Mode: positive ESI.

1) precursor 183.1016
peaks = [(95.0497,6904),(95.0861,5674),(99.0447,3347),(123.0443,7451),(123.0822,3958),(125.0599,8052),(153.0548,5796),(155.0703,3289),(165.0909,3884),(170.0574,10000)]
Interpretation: Likely formula C10H14O3 ([M+H]+, ion C10H15O3+). RT = 0.4 min.
Peak assignments: 95.0497: C6H7O+ | 95.0861: C7H11+ | 99.0447: C5H7O2+ | 123.0443: C7H7O2+ | 125.0599: C7H9O2+ | 153.0548: C8H9O3+ | 155.0703: C8H11O3+ | 165.0909: C10H13O2+

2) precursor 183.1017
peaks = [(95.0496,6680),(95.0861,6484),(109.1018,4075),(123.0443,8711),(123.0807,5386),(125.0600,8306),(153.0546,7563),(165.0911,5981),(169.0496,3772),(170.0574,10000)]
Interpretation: Likely formula C10H14O3 ([M+H]+, ion C10H15O3+). RT = 0.3 min.
Peak assignments: 95.0496: C6H7O+ | 95.0861: C7H11+ | 109.1018: C8H13+ | 123.0443: C7H7O2+ | 125.0600: C7H9O2+ | 153.0546: C8H9O3+ | 165.0911: C10H13O2+

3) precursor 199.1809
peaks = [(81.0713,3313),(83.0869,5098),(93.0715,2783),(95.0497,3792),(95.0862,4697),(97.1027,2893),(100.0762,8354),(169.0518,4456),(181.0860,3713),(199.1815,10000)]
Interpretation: Best ion formula, uncertain: C11H23N2O+. The call may need more than this one scan. RT = 0.4 min

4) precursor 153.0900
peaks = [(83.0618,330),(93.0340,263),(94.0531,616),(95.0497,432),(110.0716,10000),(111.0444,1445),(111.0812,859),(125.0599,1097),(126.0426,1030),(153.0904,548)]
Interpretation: Likely formula C9H12O2 ([M+H]+, ion C9H13O2+). RT = 0.3 min

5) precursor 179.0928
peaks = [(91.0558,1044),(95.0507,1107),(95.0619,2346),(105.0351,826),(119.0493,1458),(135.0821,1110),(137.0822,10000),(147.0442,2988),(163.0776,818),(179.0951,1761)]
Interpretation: The ion is C8H11N4O+. Another ion of the same compound would help confirm this. RT = 0.4 min

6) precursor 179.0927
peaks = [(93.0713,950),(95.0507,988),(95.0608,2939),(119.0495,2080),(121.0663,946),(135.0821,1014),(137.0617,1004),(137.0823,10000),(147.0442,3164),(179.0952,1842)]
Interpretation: Best ion formula, uncertain: C8H11N4O+. This scan alone may not settle the call. RT = 0.3 min.
Peak assignments: 95.0608: C5H7N2+ | 137.0823: C6H9N4+ | 179.0952: C8H11N4O+ (precursor)

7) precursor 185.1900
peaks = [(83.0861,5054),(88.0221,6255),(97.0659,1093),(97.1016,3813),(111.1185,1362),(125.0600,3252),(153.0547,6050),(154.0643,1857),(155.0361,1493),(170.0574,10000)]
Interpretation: Likely formula C12H24O ([M+H]+, ion C12H25O+). Some main peaks are unassigned, so the spectrum may be mixed. RT = 0.3 min

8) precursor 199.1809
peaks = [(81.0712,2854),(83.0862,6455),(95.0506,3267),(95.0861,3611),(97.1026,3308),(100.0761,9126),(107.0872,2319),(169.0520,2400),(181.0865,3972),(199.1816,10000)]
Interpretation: Best ion formula, uncertain: C11H23N2O+. The call may need more than this one scan. RT = 0.3 min

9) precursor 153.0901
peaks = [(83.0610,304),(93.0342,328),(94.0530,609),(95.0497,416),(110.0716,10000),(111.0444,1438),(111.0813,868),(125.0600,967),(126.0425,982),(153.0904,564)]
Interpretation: Likely formula C9H12O2 ([M+H]+, ion C9H13O2+). RT = 0.4 min

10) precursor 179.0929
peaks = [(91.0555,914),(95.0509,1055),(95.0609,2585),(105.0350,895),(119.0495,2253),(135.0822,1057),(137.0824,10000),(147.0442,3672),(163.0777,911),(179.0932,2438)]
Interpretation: Best ion formula, uncertain: C8H11N4O+. This scan alone may not settle the call. RT = 0.2 min.
Peak assignments: 95.0609: C5H7N2+ | 137.0824: C6H9N4+ | 179.0932: C8H11N4O+ (precursor)

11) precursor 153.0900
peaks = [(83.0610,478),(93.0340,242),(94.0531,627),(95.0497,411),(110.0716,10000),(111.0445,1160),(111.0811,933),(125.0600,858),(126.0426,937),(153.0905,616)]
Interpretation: Likely formula C9H12O2 ([M+H]+, ion C9H13O2+). RT = 0.2 min

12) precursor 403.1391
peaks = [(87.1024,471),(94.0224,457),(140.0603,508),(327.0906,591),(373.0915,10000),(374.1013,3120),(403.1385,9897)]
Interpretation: [M+H]+ of C21H22O8; best candidate, uncertain: Nobiletin, COc1ccc(-c2cc(=O)c3c(OC)c(OC)c(OC)c(OC)c3o2)cc1OC. Likely class: Flavonoids. RT = 0.2 min.
Peak assignments: 373.0915: C19H17O8+ | 374.1013: C19H18O8+• | 403.1385: C21H23O8+ (precursor)
Structure candidates for C21H22O8 [M+H]+, most likely first: Nobiletin, COc1ccc(-c2cc(=O)c3c(OC)c(OC)c(OC)c(OC)c3o2)cc1OC, p=53% | Hexamethylquercetagetin, COc1ccc(-c2oc3cc(OC)c(OC)c(OC)c3c(=O)c2OC)cc1OC, p=8% | something else, p=39%

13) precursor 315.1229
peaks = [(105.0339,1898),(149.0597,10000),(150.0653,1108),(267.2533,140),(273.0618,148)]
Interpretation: [M+H]+ of C18H18O5; probably Diethylene glycol dibenzoate, O=C(OCCOCCOC(=O)c1ccccc1)c1ccccc1 or a near isomer. RT = 0.2 min.
Peak assignments: 105.0339: C7H5O+ | 149.0597: C9H9O2+
Structure candidates for C18H18O5 [M+H]+, most likely first: Diethylene glycol dibenzoate, O=C(OCCOCCOC(=O)c1ccccc1)c1ccccc1, p=42% | something else, p=58%

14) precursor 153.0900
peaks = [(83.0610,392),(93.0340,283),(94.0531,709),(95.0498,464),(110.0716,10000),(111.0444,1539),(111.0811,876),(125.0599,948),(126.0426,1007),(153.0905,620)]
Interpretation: Likely formula C9H12O2 ([M+H]+, ion C9H13O2+). RT = 0.3 min

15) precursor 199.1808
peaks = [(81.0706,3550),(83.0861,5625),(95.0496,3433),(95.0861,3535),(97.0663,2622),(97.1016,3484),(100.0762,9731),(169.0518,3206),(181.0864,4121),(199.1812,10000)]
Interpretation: Best ion formula, uncertain: C11H23N2O+. The call may need more than this one scan. RT = 0.2 min.
Peak assignments: 81.0706: C6H9+ | 83.0861: C6H11+ | 95.0496: C6H7O+ | 95.0861: C7H11+ | 97.1016: C7H13+ | 100.0762: C5H10NO+ | 199.1812: C11H23N2O+ (precursor)

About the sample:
Species named by the depositors: Homo sapiens
Mass spectrometer: Q Exactive
Preparation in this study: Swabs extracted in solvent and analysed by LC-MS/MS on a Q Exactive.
Sample metadata: material: car surface swab; area: button
Study: MS Group 3 through 3
